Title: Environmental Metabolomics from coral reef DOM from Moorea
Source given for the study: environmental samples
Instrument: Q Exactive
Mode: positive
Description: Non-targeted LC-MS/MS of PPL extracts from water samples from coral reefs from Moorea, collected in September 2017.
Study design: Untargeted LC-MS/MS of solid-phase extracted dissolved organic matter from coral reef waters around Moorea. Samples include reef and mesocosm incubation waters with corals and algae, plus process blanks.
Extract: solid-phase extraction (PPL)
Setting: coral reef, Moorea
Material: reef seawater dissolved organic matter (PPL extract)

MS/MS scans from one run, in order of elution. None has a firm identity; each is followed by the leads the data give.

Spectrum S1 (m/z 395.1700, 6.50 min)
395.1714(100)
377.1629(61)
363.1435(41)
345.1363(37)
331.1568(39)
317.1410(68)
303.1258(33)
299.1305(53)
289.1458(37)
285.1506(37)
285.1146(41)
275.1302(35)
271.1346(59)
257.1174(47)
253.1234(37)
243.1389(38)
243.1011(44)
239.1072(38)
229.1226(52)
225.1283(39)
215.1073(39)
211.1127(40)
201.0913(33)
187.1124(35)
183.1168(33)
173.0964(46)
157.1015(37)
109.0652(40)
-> C20H27O8+; most likely C20H26O8 as [M+H]+. No structure assigned. (p = 0.94).
Annotated peaks: 109.0652: C7H9O+; 157.1015: C12H13+; 173.0964: C12H13O+; 183.1168: C14H15+; 187.1124: C13H15O+; 201.0913: C13H13O2+; 211.1127: C15H15O+; 215.1073: C14H15O2+; 225.1283: C16H17O+; 229.1226: C15H17O2+; 243.1011: C15H15O3+; 243.1389: C16H19O2+; 253.1234: C17H17O2+; 257.1174: C16H17O3+; 363.1435: C19H23O7+ loss of CH4O; 395.1714: precursor

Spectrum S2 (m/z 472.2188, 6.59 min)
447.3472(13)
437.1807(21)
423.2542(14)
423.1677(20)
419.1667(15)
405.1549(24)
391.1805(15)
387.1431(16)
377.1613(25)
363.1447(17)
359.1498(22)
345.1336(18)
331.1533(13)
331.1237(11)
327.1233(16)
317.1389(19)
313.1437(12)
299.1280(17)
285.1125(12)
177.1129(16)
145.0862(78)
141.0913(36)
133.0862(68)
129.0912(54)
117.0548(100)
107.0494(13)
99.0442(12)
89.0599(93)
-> C22H34NO10+; most likely C22H30O10 as [M+NH4]+. No structure assigned. (p = 0.89).
Annotated peaks: 89.0599: C4H9O2+; 99.0442: C5H7O2+; 107.0494: C7H7O+; 117.0548: C5H9O3+; 129.0912: C7H13O2+; 133.0862: C6H13O3+; 141.0913: C8H13O2+; 145.0862: C7H13O3+; 177.1129: C8H17O4+; 313.1437: C19H21O4+; 327.1233: C19H19O5+; 345.1336: C19H21O6+; 359.1498: C20H23O6+; 363.1447: C19H23O7+; 405.1549: C21H25O8+ loss of CH9NO2; 437.1807: C22H29O9+ loss of H2O + NH3

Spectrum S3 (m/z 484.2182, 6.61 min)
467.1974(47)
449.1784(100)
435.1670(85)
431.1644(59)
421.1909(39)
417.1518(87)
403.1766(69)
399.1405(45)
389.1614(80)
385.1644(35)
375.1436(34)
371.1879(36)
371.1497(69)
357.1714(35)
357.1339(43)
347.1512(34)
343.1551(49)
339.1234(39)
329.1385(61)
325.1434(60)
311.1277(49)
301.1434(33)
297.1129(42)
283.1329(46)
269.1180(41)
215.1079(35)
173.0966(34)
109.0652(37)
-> Composition C23H34NO10+; not identified further. (p = 1.00).
Annotated peaks: 109.0652: C7H9O+; 173.0966: C12H13O+; 215.1079: C14H15O2+; 301.1434: C18H21O4+; 325.1434: C20H21O4+; 339.1234: C20H19O5+; 343.1551: C20H23O5+; 347.1512: C22H21NO3+•; 357.1339: C20H21O6+; 371.1497: C21H23O6+; 375.1436: C20H23O7+; 385.1644: C22H25O6+ loss of CH9NO4; 403.1766: C22H27O7+ loss of CH7NO3; 435.1670: C22H27O9+ loss of CH7NO

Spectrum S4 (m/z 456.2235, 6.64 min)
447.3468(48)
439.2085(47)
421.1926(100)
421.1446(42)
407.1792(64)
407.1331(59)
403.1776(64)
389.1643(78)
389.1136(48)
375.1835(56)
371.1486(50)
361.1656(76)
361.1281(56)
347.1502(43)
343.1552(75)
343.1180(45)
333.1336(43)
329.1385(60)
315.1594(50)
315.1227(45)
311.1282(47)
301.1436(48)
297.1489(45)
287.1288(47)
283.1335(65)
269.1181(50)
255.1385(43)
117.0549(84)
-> C22H34NO9+; most likely C22H30O9 as [M+NH4]+. No structure assigned.

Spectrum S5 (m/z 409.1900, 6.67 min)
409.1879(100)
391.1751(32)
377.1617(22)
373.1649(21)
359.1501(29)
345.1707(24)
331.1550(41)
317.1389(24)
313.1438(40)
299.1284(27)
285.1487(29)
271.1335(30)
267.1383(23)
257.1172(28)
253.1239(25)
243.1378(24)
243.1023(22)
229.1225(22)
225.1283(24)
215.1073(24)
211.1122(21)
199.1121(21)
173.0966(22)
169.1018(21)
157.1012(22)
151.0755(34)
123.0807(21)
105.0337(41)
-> Likely calcium adduct ion: CaC17H36NO5Cl+. (p = 0.80)

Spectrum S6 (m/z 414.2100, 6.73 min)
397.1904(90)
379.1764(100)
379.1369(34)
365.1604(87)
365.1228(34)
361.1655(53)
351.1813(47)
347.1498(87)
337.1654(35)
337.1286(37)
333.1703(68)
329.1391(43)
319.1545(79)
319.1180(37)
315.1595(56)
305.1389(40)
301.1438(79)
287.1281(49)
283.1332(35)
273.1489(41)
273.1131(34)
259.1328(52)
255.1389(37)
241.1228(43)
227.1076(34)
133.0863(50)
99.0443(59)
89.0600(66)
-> Best ion formula, uncertain: C18H33NNaO8+. This ion alone may not settle the call.

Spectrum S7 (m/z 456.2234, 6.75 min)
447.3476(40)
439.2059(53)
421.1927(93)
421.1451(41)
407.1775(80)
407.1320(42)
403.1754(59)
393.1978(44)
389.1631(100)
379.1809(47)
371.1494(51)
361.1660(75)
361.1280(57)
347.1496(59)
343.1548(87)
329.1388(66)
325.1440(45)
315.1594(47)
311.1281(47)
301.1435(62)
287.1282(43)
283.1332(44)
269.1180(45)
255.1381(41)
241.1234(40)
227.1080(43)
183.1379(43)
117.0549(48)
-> Composition C22H34NO9+; not identified further. This scan alone may not settle the call.

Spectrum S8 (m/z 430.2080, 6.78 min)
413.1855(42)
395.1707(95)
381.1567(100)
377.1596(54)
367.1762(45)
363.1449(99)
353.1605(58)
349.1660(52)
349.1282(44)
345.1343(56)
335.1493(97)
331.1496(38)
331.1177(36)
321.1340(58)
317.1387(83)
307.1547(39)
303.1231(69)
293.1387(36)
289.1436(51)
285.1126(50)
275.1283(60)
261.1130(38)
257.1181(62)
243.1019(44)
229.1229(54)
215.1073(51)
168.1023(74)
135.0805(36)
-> Composition C20H32NO9+; not identified further. (p = 1.00).
Annotated peaks: 135.0805: C9H11O+; 168.1023: C9H14NO2+; 215.1073: C14H15O2+; 229.1229: C15H17O2+; 285.1126: C17H17O4+; 289.1436: C17H21O4+; 293.1387: C16H21O5+; 303.1231: C17H19O5+; 307.1547: C17H23O5+; 317.1387: C18H21O5+; 321.1340: C17H21O6+; 331.1177: C18H19O6+ loss of C2H13NO3; 335.1493: C18H23O6+ loss of C2H9NO3; 345.1343: C19H21O6+ loss of CH11NO3; 349.1282: C18H21O7+ loss of C2H11NO2; 349.1660: C19H25O6+ loss of CH7NO3; 353.1605: C18H25O7+ loss of C2H7NO2; 363.1449: C19H23O7+ loss of CH9NO2; 367.1762: C19H27O7+ loss of CH5NO2; 377.1596: C20H25O7+ loss of 2 H2O + NH3; 395.1707: C20H27O8+ loss of H2O + NH3

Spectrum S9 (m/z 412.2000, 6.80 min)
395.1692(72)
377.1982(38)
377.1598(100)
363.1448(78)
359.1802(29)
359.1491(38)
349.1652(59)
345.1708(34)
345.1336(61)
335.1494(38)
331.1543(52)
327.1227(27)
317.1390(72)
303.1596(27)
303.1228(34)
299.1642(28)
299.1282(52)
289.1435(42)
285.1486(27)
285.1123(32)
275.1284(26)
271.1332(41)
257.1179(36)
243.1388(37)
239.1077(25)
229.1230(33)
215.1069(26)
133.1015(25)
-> By mass alone: 133.1015 C10H13+. No formula scored well. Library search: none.

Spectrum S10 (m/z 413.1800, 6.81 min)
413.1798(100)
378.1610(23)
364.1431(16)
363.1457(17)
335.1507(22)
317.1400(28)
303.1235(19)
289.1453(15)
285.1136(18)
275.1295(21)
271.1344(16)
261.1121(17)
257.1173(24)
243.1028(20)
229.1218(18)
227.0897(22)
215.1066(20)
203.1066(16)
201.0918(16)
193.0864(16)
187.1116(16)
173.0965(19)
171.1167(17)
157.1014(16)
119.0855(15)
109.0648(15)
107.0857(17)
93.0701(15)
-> Best ion formula, uncertain: C20H29O9+. This ion alone may not settle the call. (p = 0.89).
Annotated peaks: 93.0701: C7H9+; 107.0857: C8H11+; 109.0648: C7H9O+; 119.0855: C9H11+; 157.1014: C12H13+; 171.1167: C13H15+; 173.0965: C12H13O+; 187.1116: C13H15O+; 193.0864: C11H13O3+; 201.0918: C13H13O2+; 203.1066: C13H15O2+; 215.1066: C14H15O2+; 229.1218: C15H17O2+; 261.1121: C15H17O4+; 285.1136: C17H17O4+; 303.1235: C17H19O5+; 413.1798: precursor

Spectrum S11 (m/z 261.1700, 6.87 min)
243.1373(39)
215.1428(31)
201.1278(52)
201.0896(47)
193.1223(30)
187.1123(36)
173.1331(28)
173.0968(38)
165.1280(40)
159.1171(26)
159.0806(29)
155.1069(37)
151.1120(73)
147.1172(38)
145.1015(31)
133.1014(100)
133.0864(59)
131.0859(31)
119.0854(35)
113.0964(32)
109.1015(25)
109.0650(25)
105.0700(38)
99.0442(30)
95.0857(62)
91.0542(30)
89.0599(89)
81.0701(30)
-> C13H25O5+; most likely C13H24O5 as [M+H]+. No structure assigned. This scan alone may not settle the call. (p = 0.81).
Annotated peaks: 81.0701: C6H9+; 89.0599: C4H9O2+; 91.0542: C7H7+; 95.0857: C7H11+; 99.0442: C5H7O2+; 105.0700: C8H9+; 109.0650: C7H9O+; 109.1015: C8H13+; 113.0964: C7H13O+; 119.0854: C9H11+; 131.0859: C10H11+; 133.0864: C6H13O3+; 133.1014: C10H13+; 145.1015: C11H13+; 147.1172: C11H15+; 151.1120: C10H15O+; 155.1069: C9H15O2+; 159.0806: C11H11O+; 159.1171: C12H15+; 165.1280: C11H17O+ loss of C2H8O4; 173.0968: C12H13O+ loss of CH12O4; 193.1223: C12H17O2+ loss of CH8O3

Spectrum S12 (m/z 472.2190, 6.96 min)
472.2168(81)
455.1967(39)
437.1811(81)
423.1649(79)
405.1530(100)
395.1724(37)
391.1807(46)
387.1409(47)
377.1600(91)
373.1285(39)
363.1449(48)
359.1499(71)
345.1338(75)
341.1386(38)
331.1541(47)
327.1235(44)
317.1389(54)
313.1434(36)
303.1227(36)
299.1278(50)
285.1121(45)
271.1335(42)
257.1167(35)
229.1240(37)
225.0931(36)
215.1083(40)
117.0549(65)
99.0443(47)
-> C22H34NO10+; most likely C22H30O10 as [M+NH4]+. No structure assigned. (p = 0.97).
Annotated peaks: 99.0443: C5H7O2+; 117.0549: C5H9O3+; 257.1167: C16H17O3+; 313.1434: C19H21O4+; 327.1235: C19H19O5+; 331.1541: C19H23O5+; 341.1386: C20H21O5+; 345.1338: C19H21O6+; 359.1499: C20H23O6+; 363.1449: C19H23O7+; 373.1285: C20H21O7+ loss of C2H13NO3; 377.1600: C20H25O7+ loss of C2H9NO3; 423.1649: C21H27O9+ loss of CH7NO; 437.1811: C22H29O9+ loss of H2O + NH3; 472.2168: precursor

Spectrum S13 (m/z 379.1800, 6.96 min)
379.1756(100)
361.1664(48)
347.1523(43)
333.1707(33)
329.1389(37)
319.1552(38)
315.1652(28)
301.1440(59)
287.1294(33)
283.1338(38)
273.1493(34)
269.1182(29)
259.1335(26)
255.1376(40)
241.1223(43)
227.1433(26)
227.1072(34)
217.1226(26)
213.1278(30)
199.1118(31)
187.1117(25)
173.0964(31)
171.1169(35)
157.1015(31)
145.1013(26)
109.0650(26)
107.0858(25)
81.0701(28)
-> Likely calcium adduct ion: CaC16H34NO4Cl+. (p = 0.55)

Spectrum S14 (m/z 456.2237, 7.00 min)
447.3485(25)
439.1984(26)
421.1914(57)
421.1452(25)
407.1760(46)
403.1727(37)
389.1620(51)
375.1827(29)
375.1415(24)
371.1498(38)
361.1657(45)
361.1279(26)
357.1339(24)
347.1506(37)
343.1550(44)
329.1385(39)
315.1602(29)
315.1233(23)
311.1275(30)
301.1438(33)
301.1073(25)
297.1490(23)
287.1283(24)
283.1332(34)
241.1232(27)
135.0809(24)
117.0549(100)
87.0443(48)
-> C22H34NO9+; most likely C22H30O9 as [M+NH4]+. No structure assigned.

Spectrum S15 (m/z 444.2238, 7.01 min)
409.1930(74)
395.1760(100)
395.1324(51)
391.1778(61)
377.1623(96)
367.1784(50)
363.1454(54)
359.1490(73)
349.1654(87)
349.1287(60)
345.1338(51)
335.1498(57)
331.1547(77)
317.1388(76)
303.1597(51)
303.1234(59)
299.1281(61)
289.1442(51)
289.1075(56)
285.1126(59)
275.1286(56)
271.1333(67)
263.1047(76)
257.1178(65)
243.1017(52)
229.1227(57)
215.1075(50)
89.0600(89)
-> C21H34NO9+; most likely C21H30O9 as [M+NH4]+. No structure assigned. (p = 0.94).
Annotated peaks: 89.0600: C4H9O2+; 215.1075: C14H15O2+; 229.1227: C15H17O2+; 243.1017: C15H15O3+; 299.1281: C18H19O4+; 303.1597: C18H23O4+; 317.1388: C18H21O5+; 331.1547: C19H23O5+; 335.1498: C18H23O6+; 345.1338: C19H21O6+ loss of C2H13NO3; 349.1287: C18H21O7+ loss of C3H13NO2; 349.1654: C19H25O6+ loss of C2H9NO3; 359.1490: C20H23O6+ loss of CH11NO3; 363.1454: C19H23O7+ loss of C2H11NO2

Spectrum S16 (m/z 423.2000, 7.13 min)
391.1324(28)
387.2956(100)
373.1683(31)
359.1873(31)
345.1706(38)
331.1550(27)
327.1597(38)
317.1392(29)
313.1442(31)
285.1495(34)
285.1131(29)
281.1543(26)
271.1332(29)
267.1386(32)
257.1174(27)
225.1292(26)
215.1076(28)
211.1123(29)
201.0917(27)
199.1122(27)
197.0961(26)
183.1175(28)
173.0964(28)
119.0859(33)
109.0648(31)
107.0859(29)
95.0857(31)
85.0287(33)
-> By mass alone: 119.0859 C9H11+, 109.0648 C7H9O+, 107.0859 C8H11+, 95.0857 C7H11+, 85.0287 C4H5O2+. No formula scored well. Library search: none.

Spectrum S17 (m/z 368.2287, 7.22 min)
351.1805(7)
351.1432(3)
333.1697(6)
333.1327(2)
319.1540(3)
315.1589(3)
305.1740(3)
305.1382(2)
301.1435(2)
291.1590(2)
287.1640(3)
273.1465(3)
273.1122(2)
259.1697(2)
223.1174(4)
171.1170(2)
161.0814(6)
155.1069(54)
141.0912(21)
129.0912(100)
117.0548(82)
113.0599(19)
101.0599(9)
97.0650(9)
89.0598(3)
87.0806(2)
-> C16H34NO8+; most likely C16H30O8 as [M+NH4]+. No structure assigned. (p = 0.89).
Annotated peaks: 97.0650: C6H9O+; 101.0599: C5H9O2+; 113.0599: C6H9O2+; 117.0548: C5H9O3+; 129.0912: C7H13O2+; 141.0912: C8H13O2+; 155.1069: C9H15O2+; 161.0814: C7H13O4+; 223.1174: C9H19O6+

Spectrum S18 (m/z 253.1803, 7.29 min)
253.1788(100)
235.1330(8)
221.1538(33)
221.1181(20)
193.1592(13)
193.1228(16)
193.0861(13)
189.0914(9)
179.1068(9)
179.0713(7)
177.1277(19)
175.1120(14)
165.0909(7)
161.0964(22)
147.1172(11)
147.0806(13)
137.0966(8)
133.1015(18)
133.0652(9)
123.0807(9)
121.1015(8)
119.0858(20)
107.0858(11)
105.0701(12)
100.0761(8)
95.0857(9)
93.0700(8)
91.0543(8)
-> C15H25O3+; most likely C15H24O3 as [M+H]+. No structure assigned. (p = 0.88).
Annotated peaks: 91.0543: C7H7+; 93.0700: C7H9+; 95.0857: C7H11+; 105.0701: C8H9+; 107.0858: C8H11+; 119.0858: C9H11+; 121.1015: C9H13+; 123.0807: C8H11O+; 133.0652: C9H9O+; 133.1015: C10H13+; 137.0966: C9H13O+; 147.1172: C11H15+; 165.0909: C10H13O2+ loss of C5H12O; 175.1120: C12H15O+ loss of C3H10O2; 177.1277: C12H17O+ loss of C3H8O2; 179.1068: C11H15O2+ loss of C4H10O; 193.1228: C12H17O2+ loss of C3H8O; 193.1592: C13H21O+ loss of C2H4O2; 221.1538: C14H21O2+ loss of CH4O; 253.1788: precursor

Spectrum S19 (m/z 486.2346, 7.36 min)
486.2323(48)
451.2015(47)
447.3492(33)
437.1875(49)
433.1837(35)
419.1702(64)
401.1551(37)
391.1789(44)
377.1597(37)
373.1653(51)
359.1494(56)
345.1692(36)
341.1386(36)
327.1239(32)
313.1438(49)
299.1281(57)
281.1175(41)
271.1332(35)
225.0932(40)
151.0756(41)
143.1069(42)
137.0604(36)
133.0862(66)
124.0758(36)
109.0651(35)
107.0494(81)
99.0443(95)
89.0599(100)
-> Best ion formula, uncertain: C23H36NO10+. (p = 0.63).
Annotated peaks: 89.0599: C4H9O2+; 99.0443: C5H7O2+; 107.0494: C7H7O+; 109.0651: C7H9O+; 133.0862: C6H13O3+; 137.0604: C8H9O2+; 143.1069: C8H15O2+; 151.0756: C9H11O2+; 341.1386: C20H21O5+; 345.1692: C20H25O5+; 359.1494: C20H23O6+; 373.1653: C21H25O6+; 377.1597: C20H25O7+; 419.1702: C22H27O8+ loss of CH9NO2; 486.2323: precursor
